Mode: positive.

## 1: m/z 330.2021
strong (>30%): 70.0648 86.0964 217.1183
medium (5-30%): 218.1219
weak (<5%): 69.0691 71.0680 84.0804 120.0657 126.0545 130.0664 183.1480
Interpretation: Tentatively Ile-Pro-Thr, CCC(C)C(N)C(=O)N1CCCC1C(=O)NC(C(=O)O)C(C)O or a related isomer (C15H27N3O5, [M+H]+). Class: Carboxylic acids and derivatives. Eluted at 370 s.
Structure candidates for C15H27N3O5 [M+H]+, most likely first: 0.60 Ile-Pro-Thr, CCC(C)C(N)C(=O)N1CCCC1C(=O)NC(C(=O)O)C(C)O | 0.12 Leu-Pro-Thr, CC(C)CC(N)C(=O)N1CCCC1C(=O)NC(C(=O)O)C(C)O | 0.28 none of these

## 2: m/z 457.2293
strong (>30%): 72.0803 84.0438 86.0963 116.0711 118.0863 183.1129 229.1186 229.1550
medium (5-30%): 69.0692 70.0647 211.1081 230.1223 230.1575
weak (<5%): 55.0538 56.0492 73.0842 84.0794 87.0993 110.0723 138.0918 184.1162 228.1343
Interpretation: Ion formula probably C20H33N4O8+. Eluted at 370 s.

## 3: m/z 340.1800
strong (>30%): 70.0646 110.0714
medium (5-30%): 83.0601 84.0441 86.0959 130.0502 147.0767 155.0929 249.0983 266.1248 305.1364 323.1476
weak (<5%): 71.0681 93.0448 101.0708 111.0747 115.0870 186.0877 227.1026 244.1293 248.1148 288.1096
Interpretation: Low-mass fragments fit 155.0929 C6H11N4O+, 110.0714 C5H8N3+, 70.0646 C4H8N+. Commonly read as 110.0714 (histidine immonium), 70.0646 (proline immonium), though other structures fit. Eluted at 371 s.

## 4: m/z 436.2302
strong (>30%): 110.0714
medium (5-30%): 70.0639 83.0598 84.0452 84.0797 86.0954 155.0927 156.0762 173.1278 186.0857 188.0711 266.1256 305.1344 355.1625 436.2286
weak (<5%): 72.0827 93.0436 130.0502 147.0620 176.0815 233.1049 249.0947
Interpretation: Ion formula probably C19H30N7O5+. This scan alone may not settle the call. Eluted at 371 s.

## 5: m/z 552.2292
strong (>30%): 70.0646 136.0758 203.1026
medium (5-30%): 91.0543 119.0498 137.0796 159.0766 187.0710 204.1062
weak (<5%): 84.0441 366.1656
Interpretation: Tentatively CC(NC(=O)C(N)CC(=O)O)C(=O)NC(Cc1ccc(O)cc1)C(=O)N1CCCC1C(=O)NC(CO)C(=O)O or a related isomer (C24H33N5O10, [M+H]+). Class: Polypeptides. Eluted at 372 s.
Structure candidates for C24H33N5O10 [M+H]+, most likely first: 0.24 CC(NC(=O)C(N)CC(=O)O)C(=O)NC(Cc1ccc(O)cc1)C(=O)N1CCCC1C(=O)NC(CO)C(=O)O | 0.03 NCC(=O)NC(CCC(=O)O)C(=O)NC(Cc1ccc(O)cc1)C(=O)N1CCCC1C(=O)NC(CO)C(=O)O (in silico) | 0.73 none of these

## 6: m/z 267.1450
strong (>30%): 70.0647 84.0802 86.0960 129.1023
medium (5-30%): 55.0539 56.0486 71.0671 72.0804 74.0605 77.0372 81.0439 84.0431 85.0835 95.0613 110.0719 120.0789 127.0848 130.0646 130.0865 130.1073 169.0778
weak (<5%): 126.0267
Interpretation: Tentative formulas, best first: C12H19N4O3+ 0.61. The first would be C12H18N4O3 as [M+H]+. Low-mass fragments fit 86.0960 C5H12N+, 84.0802 C5H10N+, 70.0647 C4H8N+. Commonly read as 86.0960 (leucine or isoleucine immonium), 84.0802 (lysine or pipecolate immonium), 70.0647 (proline immonium), though other structures fit. Eluted at 372 s.

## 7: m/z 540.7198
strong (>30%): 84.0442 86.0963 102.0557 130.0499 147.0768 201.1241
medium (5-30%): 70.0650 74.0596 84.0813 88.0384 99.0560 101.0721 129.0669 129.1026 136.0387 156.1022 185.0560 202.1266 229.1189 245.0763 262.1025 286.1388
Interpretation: Low-mass fragments fit 130.0499 C5H8NO3+, 102.0557 C4H8NO2+, 86.0963 C5H12N+. Commonly read as 86.0963 (leucine or isoleucine immonium), though other structures fit. Eluted at 374 s.

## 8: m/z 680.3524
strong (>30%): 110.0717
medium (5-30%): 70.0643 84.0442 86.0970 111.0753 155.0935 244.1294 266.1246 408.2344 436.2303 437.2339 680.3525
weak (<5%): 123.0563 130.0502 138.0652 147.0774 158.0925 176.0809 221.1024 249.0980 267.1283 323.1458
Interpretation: Ion formula probably C29H47N10O9+. What was isolated is the M+1 isotope of that ion. Eluted at 374 s.

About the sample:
Source: Pseudomonas aeruginosa
Acquired on: timsTOF Pro
Extract: methanol
Material: bacterial cell pellet
Time: grown to OD600 about 2
Strain: isolate ZG8038581181
Medium: LB medium
Method: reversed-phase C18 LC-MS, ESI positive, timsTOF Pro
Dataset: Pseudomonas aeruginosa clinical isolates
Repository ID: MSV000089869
